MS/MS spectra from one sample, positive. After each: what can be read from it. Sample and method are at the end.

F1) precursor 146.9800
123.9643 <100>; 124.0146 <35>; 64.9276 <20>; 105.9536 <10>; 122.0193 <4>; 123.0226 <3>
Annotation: Likely inorganic or metal-containing ion. This scan alone may not settle the call. Confidence 0.78. Retention 267 s.

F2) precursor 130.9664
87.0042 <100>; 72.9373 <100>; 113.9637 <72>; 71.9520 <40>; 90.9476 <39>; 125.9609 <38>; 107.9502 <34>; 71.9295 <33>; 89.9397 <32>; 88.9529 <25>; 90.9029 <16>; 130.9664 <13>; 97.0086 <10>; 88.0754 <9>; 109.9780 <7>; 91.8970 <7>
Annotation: Reads as iron adduct ion (FeC2H5NO2+). Confidence 0.97. Retention 273 s.

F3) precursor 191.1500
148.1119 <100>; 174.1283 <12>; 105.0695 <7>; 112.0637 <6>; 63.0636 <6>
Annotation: Formula: undetermined. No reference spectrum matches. Retention 280 s.

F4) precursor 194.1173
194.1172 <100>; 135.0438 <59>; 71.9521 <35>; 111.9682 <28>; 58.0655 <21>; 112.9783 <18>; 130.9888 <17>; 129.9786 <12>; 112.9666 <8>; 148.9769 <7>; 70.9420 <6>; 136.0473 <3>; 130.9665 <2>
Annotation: Likely formula C11H16NO2 ([M]+, ion C11H16NO2+). Retention 292 s.

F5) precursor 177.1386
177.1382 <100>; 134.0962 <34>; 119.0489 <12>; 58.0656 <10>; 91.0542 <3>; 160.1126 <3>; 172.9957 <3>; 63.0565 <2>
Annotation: Likely formula C11H16N2 ([M+H]+, ion C11H17N2+). Confidence 0.88. Retention 309 s.
Candidates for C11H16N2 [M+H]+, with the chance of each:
1-(3-Methylphenyl)piperazine, Cc1cccc(N2CCNCC2)c1 0.20
1-(4-methylphenyl)piperazine, Cc1ccc(N2CCNCC2)cc1 0.05
Ortho-Methylphenylpiperazine, Cc1ccccc1N1CCNCC1 0.03
1-methyl-3-phenylpiperazine, CN1CCNC(c2ccccc2)C1 0.03
not listed 0.69
Assigned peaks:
m/z 58.0656 C3H8N+
m/z 91.0542 C7H7+ (loss of C4H10N2)
m/z 134.0962 C9H12N+ (loss of C2H5N)
m/z 160.1126 C11H14N+ (loss of NH3)
m/z 177.1382 C11H17N2+ (precursor)

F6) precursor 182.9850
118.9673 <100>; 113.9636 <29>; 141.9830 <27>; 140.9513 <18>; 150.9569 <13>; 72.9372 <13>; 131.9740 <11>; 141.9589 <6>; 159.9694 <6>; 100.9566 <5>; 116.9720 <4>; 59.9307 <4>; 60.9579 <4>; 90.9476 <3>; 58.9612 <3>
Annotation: Likely inorganic or metal-containing ion. Confidence 0.80. Retention 291 s.

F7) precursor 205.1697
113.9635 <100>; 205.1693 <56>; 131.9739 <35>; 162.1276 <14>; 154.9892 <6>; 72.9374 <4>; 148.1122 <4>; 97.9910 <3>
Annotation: Tentative composition C13H21N2+. The call may need more than this one scan. Much of the strong signal is not assigned to this ion. Retention 318 s.

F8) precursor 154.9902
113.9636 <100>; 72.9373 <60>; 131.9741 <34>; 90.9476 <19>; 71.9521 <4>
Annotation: Likely inorganic or metal-containing ion. Confidence 0.80. Retention 311 s.

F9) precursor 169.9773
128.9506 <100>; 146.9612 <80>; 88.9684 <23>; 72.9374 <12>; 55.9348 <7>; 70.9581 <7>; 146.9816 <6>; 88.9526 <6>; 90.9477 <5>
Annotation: Likely inorganic or metal-containing ion. Confidence 0.80. Retention 285 s.

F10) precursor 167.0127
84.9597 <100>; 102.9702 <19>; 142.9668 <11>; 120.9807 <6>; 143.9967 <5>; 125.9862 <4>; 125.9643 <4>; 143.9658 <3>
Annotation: Likely inorganic or metal-containing ion. Confidence 0.80. Retention 284 s.

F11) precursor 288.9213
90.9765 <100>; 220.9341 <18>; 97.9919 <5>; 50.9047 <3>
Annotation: Likely inorganic or metal-containing ion. Confidence 0.65. Retention 323 s.

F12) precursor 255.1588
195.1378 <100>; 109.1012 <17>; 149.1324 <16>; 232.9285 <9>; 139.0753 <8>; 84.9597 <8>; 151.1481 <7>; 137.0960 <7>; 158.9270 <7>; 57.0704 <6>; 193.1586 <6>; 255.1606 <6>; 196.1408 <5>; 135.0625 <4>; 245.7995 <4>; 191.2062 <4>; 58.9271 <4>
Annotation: Likely formula C14H22O4 ([M+H]+, ion C14H23O4+). Confidence 0.88. Retention 286 s.
Assigned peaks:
m/z 57.0704 C4H9+
m/z 109.1012 C8H13+
m/z 137.0960 C9H13O+
m/z 139.0753 C8H11O2+
m/z 149.1324 C11H17+
m/z 151.1481 C11H19+
m/z 193.1586 C13H21O+ (loss of CH2O3)
m/z 195.1378 C12H19O2+ (loss of C2H4O2)
m/z 255.1606 C14H23O4+ (precursor)

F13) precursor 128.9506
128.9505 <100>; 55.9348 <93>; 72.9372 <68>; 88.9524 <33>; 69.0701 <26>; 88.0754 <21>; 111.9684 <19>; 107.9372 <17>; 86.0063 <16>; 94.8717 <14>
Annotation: Reads as iron adduct ion (FeC2H3NO2+). Confidence 0.97. Retention 295 s.

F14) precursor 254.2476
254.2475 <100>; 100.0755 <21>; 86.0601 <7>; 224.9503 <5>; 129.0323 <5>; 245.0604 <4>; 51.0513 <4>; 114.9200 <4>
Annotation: Tentative composition C16H32NO+. Confidence 0.85. Retention 309 s.
Assigned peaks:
m/z 86.0601 C4H8NO+
m/z 100.0755 C5H10NO+
m/z 254.2475 C16H32NO+ (precursor)

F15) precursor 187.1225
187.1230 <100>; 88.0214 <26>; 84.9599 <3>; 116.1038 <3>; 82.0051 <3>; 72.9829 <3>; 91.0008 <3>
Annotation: Tentative composition C12H15N2+. This scan alone may not settle the call. Retention 295 s.

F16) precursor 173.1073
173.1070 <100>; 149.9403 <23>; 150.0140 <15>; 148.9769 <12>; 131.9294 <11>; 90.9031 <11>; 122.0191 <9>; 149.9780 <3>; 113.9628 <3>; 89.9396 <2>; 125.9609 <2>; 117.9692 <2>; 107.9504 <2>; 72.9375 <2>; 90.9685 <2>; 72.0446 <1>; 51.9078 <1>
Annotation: The ion is C11H13N2+. This scan alone may not settle the call. Retention 289 s.

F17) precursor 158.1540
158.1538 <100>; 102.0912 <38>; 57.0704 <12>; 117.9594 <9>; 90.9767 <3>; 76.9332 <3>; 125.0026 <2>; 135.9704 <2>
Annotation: Likely formula C9H19NO ([M+H]+, ion C9H20NO+). This scan alone may not settle the call. Confidence 0.92. Retention 273 s.
Assigned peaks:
m/z 57.0704 C4H9+
m/z 102.0912 C5H12NO+ (loss of C4H8)
m/z 158.1538 C9H20NO+ (precursor)

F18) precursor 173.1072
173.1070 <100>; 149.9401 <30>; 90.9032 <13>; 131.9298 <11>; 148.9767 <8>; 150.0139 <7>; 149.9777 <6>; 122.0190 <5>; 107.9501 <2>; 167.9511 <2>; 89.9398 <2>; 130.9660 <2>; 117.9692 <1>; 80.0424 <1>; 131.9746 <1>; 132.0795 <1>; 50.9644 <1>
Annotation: Likely inorganic or metal-containing ion. Confidence 0.80. Retention 320 s.

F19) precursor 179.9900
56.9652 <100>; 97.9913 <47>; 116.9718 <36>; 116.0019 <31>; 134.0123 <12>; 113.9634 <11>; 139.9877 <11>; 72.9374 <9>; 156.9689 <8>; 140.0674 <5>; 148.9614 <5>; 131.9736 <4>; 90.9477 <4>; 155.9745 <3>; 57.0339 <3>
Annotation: Likely inorganic or metal-containing ion. Confidence 0.80. Retention 305 s.

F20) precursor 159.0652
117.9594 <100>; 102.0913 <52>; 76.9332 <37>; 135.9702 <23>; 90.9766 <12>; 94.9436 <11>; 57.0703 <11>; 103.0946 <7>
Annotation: Likely inorganic or metal-containing ion. This scan alone may not settle the call. Confidence 0.78. Retention 282 s.

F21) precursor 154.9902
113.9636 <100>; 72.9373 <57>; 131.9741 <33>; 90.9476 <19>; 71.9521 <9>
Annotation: Likely inorganic or metal-containing ion. Confidence 0.80. Retention 268 s.

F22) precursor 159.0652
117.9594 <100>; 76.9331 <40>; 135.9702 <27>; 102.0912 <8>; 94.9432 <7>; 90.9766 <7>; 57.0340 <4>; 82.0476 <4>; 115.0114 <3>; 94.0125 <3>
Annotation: Likely inorganic or metal-containing ion. Confidence 0.80. Retention 302 s.

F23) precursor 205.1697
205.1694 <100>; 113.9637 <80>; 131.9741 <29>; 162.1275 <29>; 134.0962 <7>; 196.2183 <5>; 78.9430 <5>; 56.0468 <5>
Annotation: Tentative composition C13H21N2+. Another ion of the same compound would help confirm this. Retention 286 s.

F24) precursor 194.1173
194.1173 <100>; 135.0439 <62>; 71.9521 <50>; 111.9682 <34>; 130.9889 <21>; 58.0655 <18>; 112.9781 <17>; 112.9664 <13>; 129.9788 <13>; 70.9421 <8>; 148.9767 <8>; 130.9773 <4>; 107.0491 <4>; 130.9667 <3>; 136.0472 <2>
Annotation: Likely formula C11H16NO2 ([M]+, ion C11H16NO2+). Retention 323 s.

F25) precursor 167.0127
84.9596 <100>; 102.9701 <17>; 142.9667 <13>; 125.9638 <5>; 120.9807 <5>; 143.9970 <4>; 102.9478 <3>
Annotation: Likely inorganic or metal-containing ion. Confidence 0.80. Retention 315 s.

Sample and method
Acquired on: Q Exactive
Method: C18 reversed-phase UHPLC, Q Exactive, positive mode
Run type: blank
Data set: SEED - Rat Cecum
MassIVE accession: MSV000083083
